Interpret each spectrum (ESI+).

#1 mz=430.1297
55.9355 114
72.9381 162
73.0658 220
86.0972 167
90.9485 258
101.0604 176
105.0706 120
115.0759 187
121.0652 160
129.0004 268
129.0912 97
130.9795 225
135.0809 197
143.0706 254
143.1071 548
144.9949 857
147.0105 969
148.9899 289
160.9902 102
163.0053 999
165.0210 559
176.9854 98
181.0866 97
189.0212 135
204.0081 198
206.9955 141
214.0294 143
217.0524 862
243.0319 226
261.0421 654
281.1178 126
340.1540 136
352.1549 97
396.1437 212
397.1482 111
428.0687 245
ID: Neutral losses: H2S to 396.1437. By mass alone: 143.1071 C8H15O2+, 135.0809 C9H11O+, 121.0652 C8H9O+, 115.0759 C6H11O2+, 105.0706 C8H9+, 101.0604 C5H9O2+, 86.0972 C5H12N+. Often a marker: 86.0972 (leucine or isoleucine immonium); isomers are possible. Retention time: 6.2 min.

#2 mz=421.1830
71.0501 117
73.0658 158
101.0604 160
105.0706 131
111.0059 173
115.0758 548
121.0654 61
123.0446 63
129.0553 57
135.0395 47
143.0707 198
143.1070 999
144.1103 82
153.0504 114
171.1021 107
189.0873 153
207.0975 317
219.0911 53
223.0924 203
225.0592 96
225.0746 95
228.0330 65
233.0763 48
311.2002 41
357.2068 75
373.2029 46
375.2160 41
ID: By mass alone: 171.1021 C9H15O3+, 143.1070 C8H15O2+, 129.0553 C6H9O3+, 123.0446 C7H7O2+, 121.0654 C8H9O+, 115.0758 C6H11O2+, 105.0706 C8H9+, 101.0604 C5H9O2+. Retention time: 6.2 min.

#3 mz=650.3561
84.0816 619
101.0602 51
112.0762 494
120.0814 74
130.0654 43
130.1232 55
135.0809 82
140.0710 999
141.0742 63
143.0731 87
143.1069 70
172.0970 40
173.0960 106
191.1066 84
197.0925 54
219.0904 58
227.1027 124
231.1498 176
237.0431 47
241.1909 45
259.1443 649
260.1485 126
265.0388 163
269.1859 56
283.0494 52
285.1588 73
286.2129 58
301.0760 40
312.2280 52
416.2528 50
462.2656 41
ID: By mass alone: 143.1069 C8H15O2+, 140.0710 C7H10NO2+, 135.0809 C9H11O+, 130.1232 C7H16NO+, 120.0814 C8H10N+, 112.0762 C6H10NO+, 101.0602 C5H9O2+, 84.0816 C5H10N+. Often a marker: 84.0816 (lysine or pipecolate immonium); isomers are possible. Retention time: 6.3 min.

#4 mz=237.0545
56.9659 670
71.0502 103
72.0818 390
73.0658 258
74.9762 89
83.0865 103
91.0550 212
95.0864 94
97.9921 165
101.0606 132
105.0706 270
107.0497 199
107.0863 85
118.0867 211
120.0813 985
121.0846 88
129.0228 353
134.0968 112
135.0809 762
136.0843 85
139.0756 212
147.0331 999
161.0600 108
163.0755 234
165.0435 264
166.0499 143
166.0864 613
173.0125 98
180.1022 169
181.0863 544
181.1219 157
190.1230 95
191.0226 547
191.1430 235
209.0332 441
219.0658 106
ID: By mass alone: 120.0813 C8H10N+, 118.0867 C5H12NO2+, 107.0497 C7H7O+, 101.0606 C5H9O2+, 95.0864 C7H11+, 91.0550 C7H7+, 83.0865 C6H11+. Often a marker: 120.0813 (phenylalanine immonium), 91.0550 (benzyl or tropylium); isomers are possible. Retention time: 6.3 min.

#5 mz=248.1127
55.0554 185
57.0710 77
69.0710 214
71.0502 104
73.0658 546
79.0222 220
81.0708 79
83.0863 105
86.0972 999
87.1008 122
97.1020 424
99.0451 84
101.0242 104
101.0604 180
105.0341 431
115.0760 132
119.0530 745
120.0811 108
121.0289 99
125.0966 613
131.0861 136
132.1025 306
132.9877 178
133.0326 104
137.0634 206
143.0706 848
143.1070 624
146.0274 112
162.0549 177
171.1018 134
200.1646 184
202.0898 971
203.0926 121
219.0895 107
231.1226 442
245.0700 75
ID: By mass alone: 143.1070 C8H15O2+, 132.1025 C6H14NO2+, 131.0861 C10H11+, 120.0811 C8H10N+, 115.0760 C6H11O2+, 101.0604 C5H9O2+, 101.0242 C4H5O3+, 99.0451 C5H7O2+, 97.1020 C7H13+, 86.0972 C5H12N+, 83.0863 C6H11+, 81.0708 C6H9+. Often a marker: 86.0972 (leucine or isoleucine immonium); isomers are possible. Retention time: 6.3 min.

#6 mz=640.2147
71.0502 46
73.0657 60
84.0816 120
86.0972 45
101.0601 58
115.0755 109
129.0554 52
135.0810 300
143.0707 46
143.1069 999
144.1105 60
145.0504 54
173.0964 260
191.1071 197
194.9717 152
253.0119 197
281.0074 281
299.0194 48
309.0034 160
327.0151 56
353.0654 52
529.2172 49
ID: By mass alone: 143.1069 C8H15O2+, 135.0810 C9H11O+, 129.0554 C6H9O3+, 115.0755 C6H11O2+, 101.0601 C5H9O2+, 84.0816 C5H10N+, 73.0657 C4H9O+. Ranked ion formulas (unconfirmed): C29H39NO13P+ (score 0.08, explains 97%). Retention time: 6.3 min.

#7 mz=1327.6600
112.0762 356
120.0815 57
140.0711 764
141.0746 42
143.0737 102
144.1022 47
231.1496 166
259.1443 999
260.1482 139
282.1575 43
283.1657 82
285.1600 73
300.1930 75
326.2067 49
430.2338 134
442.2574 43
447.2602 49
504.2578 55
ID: By mass alone: 140.0711 C7H10NO2+, 120.0815 C8H10N+, 112.0762 C6H10NO+. Retention time: 6.3 min.

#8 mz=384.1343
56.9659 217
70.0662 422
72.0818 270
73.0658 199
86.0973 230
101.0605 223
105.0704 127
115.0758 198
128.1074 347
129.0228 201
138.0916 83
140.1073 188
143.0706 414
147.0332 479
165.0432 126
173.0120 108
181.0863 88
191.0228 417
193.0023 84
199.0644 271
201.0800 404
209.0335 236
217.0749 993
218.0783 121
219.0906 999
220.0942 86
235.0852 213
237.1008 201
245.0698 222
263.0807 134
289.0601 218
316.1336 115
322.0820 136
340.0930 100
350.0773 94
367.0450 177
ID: By mass alone: 140.1073 C8H14NO+, 138.0916 C8H12NO+, 128.1074 C7H14NO+, 115.0758 C6H11O2+, 105.0704 C8H9+, 101.0605 C5H9O2+, 86.0973 C5H12N+. Often a marker: 86.0973 (leucine or isoleucine immonium); isomers are possible. Retention time: 6.2 min.

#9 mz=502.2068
73.0658 314 C4H9O+
84.0816 293 C5H10N+
86.0972 267 C5H12N+
101.0605 382 C5H9O2+
107.0497 364 C7H7O+
115.0754 376 C6H11O2+
126.0557 228 C6H8NO2+
143.0710 383
143.1069 296 C8H15O2+
147.0331 237
151.0394 728 C8H7O3+
173.0963 244 C12H13O+
182.0821 449 C9H12NO3+
189.0435 288 C10H7NO3+•
191.0590 230 C10H9NO3+•
197.0966 598 C14H13O+
211.1125 452 C15H15O+
217.0750 355 C12H11NO3+•
219.0905 999 C12H13NO3+•
237.0440 337
239.1064 267 C16H15O2+
245.0696 325 C13H11NO4+•
253.1222 254 C17H17O2+
255.2106 378 C19H27+
263.0800 232 C13H13NO5+•
265.0382 630
271.1323 243
273.2222 379
281.1171 282 C18H17O3+
283.0499 230
289.0611 324
336.1613 463 C21H22NO3+
364.1551 337 C22H22NO4+
378.1717 311 C23H24NO4+
406.1654 264 C24H24NO5+ (C2H8O4 lost)
424.1747 238 C21H28O9+•
ID: Ion C26H32NO9+, likely [M+H]+ of C26H31NO9; structure open. This scan alone may not settle the call. Estimated probability 0.72. Retention time: 6.3 min.

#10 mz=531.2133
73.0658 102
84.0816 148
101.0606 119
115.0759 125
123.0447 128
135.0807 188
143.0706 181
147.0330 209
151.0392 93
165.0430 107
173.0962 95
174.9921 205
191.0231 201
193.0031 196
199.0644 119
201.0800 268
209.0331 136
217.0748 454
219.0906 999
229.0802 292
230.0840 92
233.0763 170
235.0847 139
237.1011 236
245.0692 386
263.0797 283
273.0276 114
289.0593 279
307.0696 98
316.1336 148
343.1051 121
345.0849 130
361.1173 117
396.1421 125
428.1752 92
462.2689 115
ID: By mass alone: 135.0807 C9H11O+, 123.0447 C7H7O2+, 115.0759 C6H11O2+, 101.0606 C5H9O2+, 84.0816 C5H10N+. Retention time: 6.2 min.

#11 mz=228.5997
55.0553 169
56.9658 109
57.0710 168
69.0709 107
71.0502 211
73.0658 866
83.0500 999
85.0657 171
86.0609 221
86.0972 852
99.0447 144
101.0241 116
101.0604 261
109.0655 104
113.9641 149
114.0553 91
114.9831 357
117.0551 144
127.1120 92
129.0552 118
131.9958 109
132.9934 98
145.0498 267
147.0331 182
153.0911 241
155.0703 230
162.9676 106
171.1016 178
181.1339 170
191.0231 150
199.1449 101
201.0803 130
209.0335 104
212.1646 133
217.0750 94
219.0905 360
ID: No annotation. Retention time: 6.2 min.

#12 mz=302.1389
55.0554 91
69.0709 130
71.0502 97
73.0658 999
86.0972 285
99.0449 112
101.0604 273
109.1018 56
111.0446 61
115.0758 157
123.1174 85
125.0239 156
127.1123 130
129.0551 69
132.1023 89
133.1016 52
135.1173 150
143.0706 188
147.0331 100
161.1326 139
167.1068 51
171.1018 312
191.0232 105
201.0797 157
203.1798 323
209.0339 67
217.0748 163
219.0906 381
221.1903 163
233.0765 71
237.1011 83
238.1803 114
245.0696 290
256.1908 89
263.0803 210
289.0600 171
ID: By mass alone: 161.1326 C12H17+, 135.1173 C10H15+, 133.1016 C10H13+, 132.1023 C6H14NO2+, 129.0551 C6H9O3+, 127.1123 C8H15O+, 125.0239 C6H5O3+, 123.1174 C9H15+, 115.0758 C6H11O2+, 111.0446 C6H7O2+, 109.1018 C8H13+, 101.0604 C5H9O2+, 99.0449 C5H7O2+, 86.0972 C5H12N+. Often a marker: 86.0972 (leucine or isoleucine immonium); isomers are possible. Retention time: 6.2 min.

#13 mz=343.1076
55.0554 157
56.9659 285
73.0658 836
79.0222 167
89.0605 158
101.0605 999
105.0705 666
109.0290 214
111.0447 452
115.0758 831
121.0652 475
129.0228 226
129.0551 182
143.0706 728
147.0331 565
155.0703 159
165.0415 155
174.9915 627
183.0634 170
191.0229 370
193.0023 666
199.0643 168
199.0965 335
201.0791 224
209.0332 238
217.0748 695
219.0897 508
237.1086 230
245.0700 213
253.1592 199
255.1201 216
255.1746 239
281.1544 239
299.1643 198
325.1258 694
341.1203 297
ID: By mass alone: 165.0415 C6H5N4O2+, 129.0551 C6H9O3+, 121.0652 C8H9O+, 115.0758 C6H11O2+, 111.0447 C6H7O2+, 109.0290 C6H5O2+, 105.0705 C8H9+, 101.0605 C5H9O2+, 89.0605 C4H9O2+. Often a marker: 89.0605 (polyethylene glycol unit); isomers are possible. Retention time: 6.2 min.

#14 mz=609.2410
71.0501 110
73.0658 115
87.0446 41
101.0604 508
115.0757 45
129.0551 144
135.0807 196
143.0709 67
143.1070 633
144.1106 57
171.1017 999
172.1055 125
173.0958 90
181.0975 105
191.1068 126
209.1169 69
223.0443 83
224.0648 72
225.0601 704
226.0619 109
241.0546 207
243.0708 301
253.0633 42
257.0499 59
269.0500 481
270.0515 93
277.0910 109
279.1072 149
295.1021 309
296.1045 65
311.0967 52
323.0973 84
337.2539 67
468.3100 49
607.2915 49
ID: By mass alone: 143.1070 C8H15O2+, 135.0807 C9H11O+, 129.0551 C6H9O3+, 101.0604 C5H9O2+. Retention time: 6.2 min.

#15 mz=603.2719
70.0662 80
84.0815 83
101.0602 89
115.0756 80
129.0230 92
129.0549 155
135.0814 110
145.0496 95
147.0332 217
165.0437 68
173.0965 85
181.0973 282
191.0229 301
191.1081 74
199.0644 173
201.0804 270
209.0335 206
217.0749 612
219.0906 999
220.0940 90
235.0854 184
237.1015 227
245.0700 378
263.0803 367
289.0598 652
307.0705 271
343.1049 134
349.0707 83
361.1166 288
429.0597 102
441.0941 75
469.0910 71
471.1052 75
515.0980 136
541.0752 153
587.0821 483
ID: By mass alone: 135.0814 C9H11O+, 129.0549 C6H9O3+, 115.0756 C6H11O2+, 101.0602 C5H9O2+, 84.0815 C5H10N+. Retention time: 6.2 min.

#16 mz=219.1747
73.0658 789 C4H9O+
91.0551 314 C7H7+
101.0605 675
107.0496 37 C7H7O+
115.0758 129
119.0860 42 C9H11+
120.0813 40
121.0289 679
121.0652 396 C8H9O+ (C7H14 lost)
131.0860 84 C10H11+ (C5H12O lost)
135.1172 102 C10H15+ (C5H8O lost)
159.1170 113 C12H15+ (C3H8O lost)
161.1327 36 C12H17+ (C3H6O lost)
203.1435 77 C14H19O+ (CH4 lost)
203.1795 44
205.1591 376 C14H21O+ (CH2 lost)
206.1624 32
219.1746 999 C15H23O+ (precursor)
ID: Tentative composition C15H23O+. Estimated probability 0.78. Retention time: 6.3 min.

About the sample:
Species: Fusarium fujikuroi
Mass spectrometer: Q Exactive
Material: culture extract
Medium: high-nitrogen ICI medium (60 mM NH4NO3)
Treatment: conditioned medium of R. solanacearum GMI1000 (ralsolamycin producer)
Title: Fusarium
Accession: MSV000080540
